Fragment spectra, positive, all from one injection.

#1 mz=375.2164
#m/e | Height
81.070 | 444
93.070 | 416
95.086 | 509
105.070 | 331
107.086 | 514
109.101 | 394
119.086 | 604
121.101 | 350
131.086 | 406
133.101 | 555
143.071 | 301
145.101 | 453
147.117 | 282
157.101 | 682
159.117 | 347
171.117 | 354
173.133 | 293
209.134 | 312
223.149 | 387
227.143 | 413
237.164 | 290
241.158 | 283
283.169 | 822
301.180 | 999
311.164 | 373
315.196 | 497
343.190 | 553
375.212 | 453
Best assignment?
Ion formula C22H31O5+; adduct and structure open. Estimated probability 1.00. Retention time: 631 s.
Annotated peaks: 315.196 C20H27O3+ (C2H4O2 lost); 311.164 C20H23O3+ (C2H8O2 lost); 241.158 C17H21O+ (C5H10O4 lost); 237.164 C18H21+ (C4H10O5 lost); 227.143 C16H19O+ (C6H12O4 lost); 223.149 C17H19+ (C5H12O5 lost); 209.134 C16H17+ (C6H14O5 lost); 173.133 C13H17+; 171.117 C13H15+; 159.117 C12H15+; 157.101 C12H13+; 147.117 C11H15+; 145.101 C11H13+; 143.071 C7H11O3+; 133.101 C10H13+; 131.086 C10H11+; 121.101 C9H13+; 119.086 C9H11+; 109.101 C8H13+; 107.086 C8H11+; 105.070 C8H9+; 95.086 C7H11+; 93.070 C7H9+; 81.070 C6H9+

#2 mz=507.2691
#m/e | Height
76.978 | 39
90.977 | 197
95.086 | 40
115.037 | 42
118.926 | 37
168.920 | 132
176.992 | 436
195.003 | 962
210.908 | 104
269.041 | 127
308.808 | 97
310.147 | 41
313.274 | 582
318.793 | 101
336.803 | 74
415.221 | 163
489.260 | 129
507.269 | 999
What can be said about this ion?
Likely the lipid LPG 16:0 (C22H45O9P, [M+Na]+). Estimated probability 0.89. Retention time: 784 s.
Annotated peaks: 507.269 C22H45NaO9P+ precursor; 489.260 C22H43NaO8P+ (H2O lost); 313.274 C19H37O3+ (C3H8NaO6P lost); 269.041 C6H15NaO8P+; 195.003 C3H9NaO6P+; 176.992 C3H7NaO5P+; 115.037 C3H8NaO3+; 95.086 C7H11+

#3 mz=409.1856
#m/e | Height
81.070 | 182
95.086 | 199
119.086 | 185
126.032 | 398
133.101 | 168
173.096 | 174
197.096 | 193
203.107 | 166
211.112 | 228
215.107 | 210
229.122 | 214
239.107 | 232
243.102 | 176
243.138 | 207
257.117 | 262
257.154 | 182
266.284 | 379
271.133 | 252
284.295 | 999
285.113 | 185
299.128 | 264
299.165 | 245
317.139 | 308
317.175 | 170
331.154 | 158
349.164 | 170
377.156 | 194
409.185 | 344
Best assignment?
Ion formula probably C21H29O8+. Estimated probability 0.54. Retention time: 552 s.
Annotated peaks: 409.185 C21H29O8+ precursor; 331.154 C19H23O5+ (C2H6O3 lost); 317.175 C19H25O4+ (C2H4O4 lost); 317.139 C18H21O5+ (C3H8O3 lost); 299.165 C19H23O3+ (C2H6O5 lost); 299.128 C18H19O4+ (C3H10O4 lost); 271.133 C17H19O3+ (C4H10O5 lost); 257.154 C17H21O2+ (C4H8O6 lost); 257.117 C16H17O3+ (C5H12O5 lost); 243.138 C16H19O2+ (C5H10O6 lost); 243.102 C15H15O3+ (C6H14O5 lost); 229.122 C15H17O2+ (C6H12O6 lost); 215.107 C14H15O2+ (C7H14O6 lost); 211.112 C15H15O+ (C6H14O7 lost); 203.107 C13H15O2+; 197.096 C14H13O+; 173.096 C12H13O+; 133.101 C10H13+; 126.032 C6H6O3+•; 119.086 C9H11+; 95.086 C7H11+; 81.070 C6H9+

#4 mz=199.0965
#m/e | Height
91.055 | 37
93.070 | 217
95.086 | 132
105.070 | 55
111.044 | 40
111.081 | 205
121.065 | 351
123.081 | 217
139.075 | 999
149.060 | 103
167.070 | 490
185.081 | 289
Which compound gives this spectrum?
C10H15O4+; most likely C10H14O4 as [M+H]+. No structure assigned. Estimated probability 0.85. Retention time: 312 s.
Annotated peaks: 185.081 C9H13O4+ (CH2 lost); 167.070 C9H11O3+ (CH4O lost); 149.060 C9H9O2+ (CH6O2 lost); 139.075 C8H11O2+ (C2H4O2 lost); 123.081 C8H11O+ (C2H4O3 lost); 121.065 C8H9O+ (C2H6O3 lost); 111.081 C7H11O+ (C3H4O3 lost); 111.044 C6H7O2+ (C4H8O2 lost); 105.070 C8H9+ (C2H6O4 lost); 95.086 C7H11+ (C3H4O4 lost); 93.070 C7H9+ (C3H6O4 lost)

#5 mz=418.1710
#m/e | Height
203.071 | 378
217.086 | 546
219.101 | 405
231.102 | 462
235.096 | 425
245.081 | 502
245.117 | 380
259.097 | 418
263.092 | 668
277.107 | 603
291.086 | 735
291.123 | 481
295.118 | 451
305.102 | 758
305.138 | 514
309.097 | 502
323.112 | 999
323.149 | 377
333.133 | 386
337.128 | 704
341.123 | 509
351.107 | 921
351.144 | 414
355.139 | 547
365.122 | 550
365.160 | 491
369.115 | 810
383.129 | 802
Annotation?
C18H28NO10+; most likely C18H24O10 as [M+NH4]+. No structure assigned. Estimated probability 0.94. Retention time: 323 s.
Annotated peaks: 355.139 C17H23O8+ (CH5NO2 lost); 341.123 C16H21O8+ (C2H7NO2 lost); 323.149 C17H23O6+ (CH5NO4 lost); 309.097 C15H17O7+ (C3H11NO3 lost); 305.138 C17H21O5+ (CH7NO5 lost); 305.102 C16H17O6+ (C2H11NO4 lost); 295.118 C15H19O6+ (C3H9NO4 lost); 291.123 C16H19O5+ (C2H9NO5 lost); 291.086 C15H15O6+ (C3H13NO4 lost); 277.107 C15H17O5+ (C3H11NO5 lost); 259.097 C15H15O4+ (C3H13NO6 lost); 245.117 C15H17O3+ (C3H11NO7 lost); 235.096 C13H15O4+ (C5H13NO6 lost); 219.101 C13H15O3+ (C5H13NO7 lost); 217.086 C13H13O3+; 203.071 C12H11O3+

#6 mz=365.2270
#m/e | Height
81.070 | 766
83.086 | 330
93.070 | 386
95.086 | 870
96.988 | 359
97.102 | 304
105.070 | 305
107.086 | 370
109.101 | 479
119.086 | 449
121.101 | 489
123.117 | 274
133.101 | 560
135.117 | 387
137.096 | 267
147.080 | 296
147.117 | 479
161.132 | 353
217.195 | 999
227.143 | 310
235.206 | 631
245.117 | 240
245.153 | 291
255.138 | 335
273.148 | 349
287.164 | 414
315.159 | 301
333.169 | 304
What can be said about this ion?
Small ions: 137.096 C9H13O+, 133.101 C10H13+, 123.117 C9H15+, 121.101 C9H13+, 119.086 C9H11+, 109.101 C8H13+, 107.086 C8H11+, 105.070 C8H9+, 97.102 C7H13+, 95.086 C7H11+, 93.070 C7H9+, 83.086 C6H11+, 81.070 C6H9+. Formula: undetermined. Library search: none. Retention time: 570 s.

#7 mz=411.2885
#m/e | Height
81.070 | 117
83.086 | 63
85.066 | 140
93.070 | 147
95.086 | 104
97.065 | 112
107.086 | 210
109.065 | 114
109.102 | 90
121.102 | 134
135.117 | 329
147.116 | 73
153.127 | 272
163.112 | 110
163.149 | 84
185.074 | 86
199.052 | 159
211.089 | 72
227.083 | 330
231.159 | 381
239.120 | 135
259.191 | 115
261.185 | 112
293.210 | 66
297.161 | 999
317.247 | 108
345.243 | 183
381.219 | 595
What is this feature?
Small ions: 163.149 C12H19+, 163.112 C11H15O+, 153.127 C10H17O+, 135.117 C10H15+, 121.102 C9H13+, 109.102 C8H13+, 109.065 C7H9O+, 107.086 C8H11+, 97.065 C6H9O+, 95.086 C7H11+, 93.070 C7H9+, 83.086 C6H11+, 81.070 C6H9+. Formula: undetermined. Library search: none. Retention time: 675 s.

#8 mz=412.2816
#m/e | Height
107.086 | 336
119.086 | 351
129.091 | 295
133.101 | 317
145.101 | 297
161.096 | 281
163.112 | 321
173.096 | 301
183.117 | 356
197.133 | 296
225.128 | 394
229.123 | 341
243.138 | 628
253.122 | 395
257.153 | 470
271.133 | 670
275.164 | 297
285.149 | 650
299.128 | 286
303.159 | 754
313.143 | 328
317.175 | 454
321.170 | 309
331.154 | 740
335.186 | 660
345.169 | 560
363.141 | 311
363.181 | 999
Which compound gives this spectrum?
Small ions: 145.101 C11H13+, 133.101 C10H13+, 129.091 C7H13O2+, 119.086 C9H11+, 107.086 C8H11+. Formula: undetermined. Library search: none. Retention time: 588 s.

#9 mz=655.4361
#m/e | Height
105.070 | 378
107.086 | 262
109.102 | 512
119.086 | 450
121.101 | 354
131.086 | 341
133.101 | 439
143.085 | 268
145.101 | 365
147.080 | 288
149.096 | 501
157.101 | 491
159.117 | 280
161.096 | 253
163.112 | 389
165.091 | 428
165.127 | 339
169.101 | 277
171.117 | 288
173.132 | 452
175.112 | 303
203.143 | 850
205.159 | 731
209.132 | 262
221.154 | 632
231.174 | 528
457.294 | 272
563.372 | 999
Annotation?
Ion formula probably C43H59O5+. Estimated probability 0.58. Retention time: 644 s.
Annotated peaks: 231.174 C16H23O+; 221.154 C14H21O2+; 209.132 C16H17+; 205.159 C14H21O+; 203.143 C14H19O+; 175.112 C12H15O+; 173.132 C13H17+; 171.117 C13H15+; 169.101 C13H13+; 165.127 C11H17O+; 165.091 C10H13O2+; 163.112 C11H15O+; 161.096 C11H13O+; 159.117 C12H15+; 157.101 C12H13+; 149.096 C10H13O+; 147.080 C10H11O+; 145.101 C11H13+; 143.085 C11H11+; 133.101 C10H13+; 131.086 C10H11+; 121.101 C9H13+; 119.086 C9H11+; 109.102 C8H13+; 107.086 C8H11+; 105.070 C8H9+

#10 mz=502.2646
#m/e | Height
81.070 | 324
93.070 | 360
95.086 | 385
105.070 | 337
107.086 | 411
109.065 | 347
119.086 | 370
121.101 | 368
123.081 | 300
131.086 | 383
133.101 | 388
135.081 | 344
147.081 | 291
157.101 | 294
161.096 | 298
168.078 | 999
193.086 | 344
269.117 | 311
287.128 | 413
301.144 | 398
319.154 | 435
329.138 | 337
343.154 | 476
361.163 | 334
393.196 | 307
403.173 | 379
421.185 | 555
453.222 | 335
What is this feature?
Ion formula probably C24H40NO10+. Estimated probability 0.57. Retention time: 587 s.
Annotated peaks: 193.086 C11H13O3+; 168.078 C9H12O3+•; 161.096 C11H13O+; 157.101 C12H13+; 147.081 C10H11O+; 135.081 C9H11O+; 133.101 C10H13+; 131.086 C10H11+; 123.081 C8H11O+; 121.101 C9H13+; 119.086 C9H11+; 109.065 C7H9O+; 107.086 C8H11+; 105.070 C8H9+; 95.086 C7H11+; 93.070 C7H9+; 81.070 C6H9+
Possible structures for C24H36O10 [M+NH4]+ (probability): 0.13 Plantaricin BN, O=C(O)CCC1(CCC(=O)O)CCCCCCCCC(CCC(=O)O)(CCC(=O)O)C(=O)C1=O; 0.87 not listed

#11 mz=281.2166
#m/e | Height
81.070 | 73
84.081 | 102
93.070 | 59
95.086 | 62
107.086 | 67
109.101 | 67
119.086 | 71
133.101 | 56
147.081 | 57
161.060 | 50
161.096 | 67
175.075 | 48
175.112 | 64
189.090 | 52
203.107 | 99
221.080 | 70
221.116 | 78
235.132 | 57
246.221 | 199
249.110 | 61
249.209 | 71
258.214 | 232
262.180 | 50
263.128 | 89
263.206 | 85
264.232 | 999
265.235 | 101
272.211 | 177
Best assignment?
Small ions: 81.070 C6H9+. Formula: undetermined. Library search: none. Retention time: 361 s.

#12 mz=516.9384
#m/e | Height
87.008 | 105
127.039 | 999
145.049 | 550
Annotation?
Small ions: 127.039 C6H7O3+, 87.008 C3H3O3+. Formula: undetermined. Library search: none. Retention time: 495 s.

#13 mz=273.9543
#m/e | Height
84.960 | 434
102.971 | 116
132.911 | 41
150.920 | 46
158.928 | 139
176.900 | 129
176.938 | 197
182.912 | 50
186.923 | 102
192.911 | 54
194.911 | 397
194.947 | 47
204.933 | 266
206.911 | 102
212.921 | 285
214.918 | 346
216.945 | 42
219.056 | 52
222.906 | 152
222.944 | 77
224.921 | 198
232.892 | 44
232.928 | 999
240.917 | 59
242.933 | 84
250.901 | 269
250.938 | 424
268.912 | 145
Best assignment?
Likely inorganic or metal-containing ion. Estimated probability 0.80. Retention time: 794 s.

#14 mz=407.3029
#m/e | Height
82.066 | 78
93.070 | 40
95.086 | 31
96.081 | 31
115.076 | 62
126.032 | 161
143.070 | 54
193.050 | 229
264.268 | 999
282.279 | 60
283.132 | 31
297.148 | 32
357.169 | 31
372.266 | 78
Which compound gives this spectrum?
Small ions: 143.070 C7H11O3+, 115.076 C6H11O2+, 82.066 C5H8N+. Formula: undetermined. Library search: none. Retention time: 540 s.

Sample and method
Source given for the study: environmental samples
MS platform: Q Exactive
Setting: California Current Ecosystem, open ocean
Material: seawater dissolved organic matter
Extract: solid-phase extraction, PPL cartridge
Data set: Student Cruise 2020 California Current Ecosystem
